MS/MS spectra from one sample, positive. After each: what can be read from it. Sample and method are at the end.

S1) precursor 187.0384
187.0381 999 C11H7O3+ precursor
131.0490 403 C9H7O+ loss of C2O2
159.0438 86 C10H7O2+ loss of CO
171.0448 39
132.0533 28
160.0471 21
143.0502 20 C10H7O+ loss of CO2
144.0541 16
176.0627 16
162.0516 15
185.0597 15
126.1483 14
181.0238 14
115.0528 12
153.0492 12
160.0062 11
163.0016 10
172.0511 10
145.0324 9
118.0436 9
105.9333 8
C11H7O3+; most likely C11H6O3 as [M+H]+. No structure assigned. A better scan would help confirm this. It comes off at 329 s.
Chance of each structure for C11H6O3 [M+H]+: angelicin, O=c1ccc2ccc3occc3c2o1 (0.18); Pseudoisopsoralen, O=c1ccc2ccc3ccoc3c2o1 (0.09); Psoralen, O=c1ccc2cc3ccoc3cc2o1 (0.07); pyrano[3,2-b][1]benzofuran-2-one, O=c1ccc2oc3ccccc3c2o1 (0.07); furo[2,3-f]chromen-9-one, O=c1ccoc2ccc3ccoc3c12 (0.06); other (0.53)

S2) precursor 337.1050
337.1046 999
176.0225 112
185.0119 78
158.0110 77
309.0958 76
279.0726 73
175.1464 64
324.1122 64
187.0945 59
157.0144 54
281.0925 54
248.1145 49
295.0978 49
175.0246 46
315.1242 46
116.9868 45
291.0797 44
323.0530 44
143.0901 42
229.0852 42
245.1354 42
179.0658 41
Ion formula C18H18NaO5+; adduct and structure open. Another ion of the same compound would help confirm this. It comes off at 333 s.

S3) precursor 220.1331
152.0703 999 C8H10NO2+ loss of C5H8
220.1360 113
203.1771 111
135.0667 105
159.1149 64 C12H15+ loss of CH3NO2
201.1646 62
152.0299 61
153.0756 61
175.0722 60
201.1268 60
186.1017 56
215.0763 53
147.0550 52
131.0070 48
204.0963 42
105.0706 41 C8H9+
145.0582 38
173.0903 37
187.0951 37
158.0764 34
218.0927 34
131.0476 33
C13H18NO2+; most likely C13H17NO2 as [M+H]+. No structure assigned. It comes off at 335 s.

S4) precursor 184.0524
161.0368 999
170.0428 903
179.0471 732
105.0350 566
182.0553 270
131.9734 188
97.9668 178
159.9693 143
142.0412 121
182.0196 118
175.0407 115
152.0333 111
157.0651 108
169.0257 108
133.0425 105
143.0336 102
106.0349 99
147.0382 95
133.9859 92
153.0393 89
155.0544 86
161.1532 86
Precursor loses C2H2O to 142.0412. Formula: undetermined. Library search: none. It comes off at 337 s.

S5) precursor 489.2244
489.2249 999 C28H34NaO6+ precursor
445.2358 115 C27H34NaO4+ loss of CO2
401.2441 68
264.1022 42
402.2444 25
373.1784 22
374.1807 19
446.2346 17
229.0882 12
329.1950 12
259.1035 11
446.8668 11
265.1006 11 C21H13+
251.0651 10 C14H12NaO3+
427.2188 10
469.1804 10
486.2856 10
272.0576 9
417.2560 9
470.2201 9
471.2130 9 C28H32NaO5+ loss of H2O
273.0676 9
C28H34NaO6+; most likely C28H34O6 as [M+Na]+. No structure assigned. A better scan would help confirm this. It comes off at 337 s.

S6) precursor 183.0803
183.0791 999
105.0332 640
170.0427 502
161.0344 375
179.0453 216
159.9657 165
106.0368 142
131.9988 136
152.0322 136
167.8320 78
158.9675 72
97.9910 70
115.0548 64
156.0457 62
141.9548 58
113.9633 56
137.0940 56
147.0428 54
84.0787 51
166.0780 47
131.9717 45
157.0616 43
Tentatively Benzophenone, O=C(c1ccccc1)c1ccccc1 (C13H10O, [M+H]+). Much of the strong signal is not assigned to this ion. It comes off at 338 s.

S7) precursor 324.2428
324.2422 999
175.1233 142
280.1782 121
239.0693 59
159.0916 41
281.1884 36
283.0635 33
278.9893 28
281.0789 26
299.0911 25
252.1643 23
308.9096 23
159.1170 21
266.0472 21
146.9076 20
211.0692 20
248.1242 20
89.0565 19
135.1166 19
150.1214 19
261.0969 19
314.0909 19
[M+H]+ of C21H29N3, probably 4-[4-(diethylamino)benzenecarboximidoyl]-N,N-diethylaniline, CCN(CC)c1ccc(C(=N)c2ccc(N(CC)CC)cc2)cc1. It comes off at 340 s.

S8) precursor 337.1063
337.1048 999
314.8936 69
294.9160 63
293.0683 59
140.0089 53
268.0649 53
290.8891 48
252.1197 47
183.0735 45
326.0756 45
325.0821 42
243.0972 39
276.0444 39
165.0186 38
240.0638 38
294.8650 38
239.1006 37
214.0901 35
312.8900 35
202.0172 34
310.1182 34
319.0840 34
Ion formula probably C18H18NaO5+. Another ion of the same compound would help confirm this. It comes off at 340 s.

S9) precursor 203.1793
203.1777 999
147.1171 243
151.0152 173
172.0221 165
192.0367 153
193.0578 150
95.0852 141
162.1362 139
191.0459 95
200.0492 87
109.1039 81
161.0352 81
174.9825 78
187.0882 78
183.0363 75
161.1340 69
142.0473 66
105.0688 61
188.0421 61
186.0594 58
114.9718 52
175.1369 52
Ion formula probably C15H23+. It comes off at 341 s.

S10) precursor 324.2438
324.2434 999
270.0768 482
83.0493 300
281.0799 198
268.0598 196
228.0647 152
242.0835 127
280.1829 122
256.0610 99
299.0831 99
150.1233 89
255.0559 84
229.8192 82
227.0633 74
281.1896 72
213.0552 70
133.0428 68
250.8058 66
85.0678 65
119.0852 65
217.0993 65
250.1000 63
Ion formula probably C21H30N3+. A better scan would help confirm this. Much of the strong signal is not assigned to this ion. It comes off at 342 s.

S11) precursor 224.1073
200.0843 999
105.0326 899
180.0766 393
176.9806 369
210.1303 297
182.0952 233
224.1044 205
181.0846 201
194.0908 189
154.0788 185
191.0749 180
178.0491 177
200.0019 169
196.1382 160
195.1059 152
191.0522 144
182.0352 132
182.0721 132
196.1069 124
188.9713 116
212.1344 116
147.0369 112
Ion formula probably C15H14NO+. A better scan would help confirm this. Much of the strong signal is not assigned to this ion. It comes off at 344 s.

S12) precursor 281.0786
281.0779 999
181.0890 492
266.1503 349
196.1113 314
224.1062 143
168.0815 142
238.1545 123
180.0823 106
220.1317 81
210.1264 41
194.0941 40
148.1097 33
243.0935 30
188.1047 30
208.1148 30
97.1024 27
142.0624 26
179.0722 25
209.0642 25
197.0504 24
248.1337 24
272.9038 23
Ion formula probably C15H14NaO4+. A better scan would help confirm this. Much of the strong signal is not assigned to this ion. It comes off at 345 s.

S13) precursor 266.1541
181.0882 999
266.1540 539 C18H20NO+ precursor
196.1112 460 C14H14N+ loss of C4H6O
238.1648 317
224.1059 215 C15H14NO+ loss of C3H6
200.0587 145
169.0852 130
243.0853 122
234.0929 120
167.0884 107
141.0375 105
182.0914 105
168.0855 90
237.1457 82
242.0704 82
257.0654 82
208.0826 80
190.0666 75
228.9612 75
253.0999 72
194.0989 70
173.0684 67
C18H20NO+; most likely C18H19NO as [M+H]+. No structure assigned. It comes off at 345 s.

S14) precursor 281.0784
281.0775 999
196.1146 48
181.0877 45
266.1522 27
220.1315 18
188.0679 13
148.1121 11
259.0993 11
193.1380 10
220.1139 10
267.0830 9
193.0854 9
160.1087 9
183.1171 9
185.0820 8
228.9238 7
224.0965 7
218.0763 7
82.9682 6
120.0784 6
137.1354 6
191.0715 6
Ion formula probably C15H14NaO4+. A better scan would help confirm this. It comes off at 346 s.

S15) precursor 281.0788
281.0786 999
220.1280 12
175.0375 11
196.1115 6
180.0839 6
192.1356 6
Ion formula probably C15H14NaO4+. A better scan would help confirm this. It comes off at 347 s.

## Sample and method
Species: Citrus sinensis
MS platform: maXis 4G
Preparation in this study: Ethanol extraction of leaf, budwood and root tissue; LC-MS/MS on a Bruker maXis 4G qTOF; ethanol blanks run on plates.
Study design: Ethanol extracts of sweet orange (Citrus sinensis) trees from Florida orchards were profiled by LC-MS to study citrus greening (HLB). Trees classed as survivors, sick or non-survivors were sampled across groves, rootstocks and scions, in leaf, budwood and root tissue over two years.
Extract: ethanol
Genotype: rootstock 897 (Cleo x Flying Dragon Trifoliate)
Material: Roots
Strain: Ruby Red scion
Health: Survivor
Disease rating: 2
Setting: orchard grove
Study: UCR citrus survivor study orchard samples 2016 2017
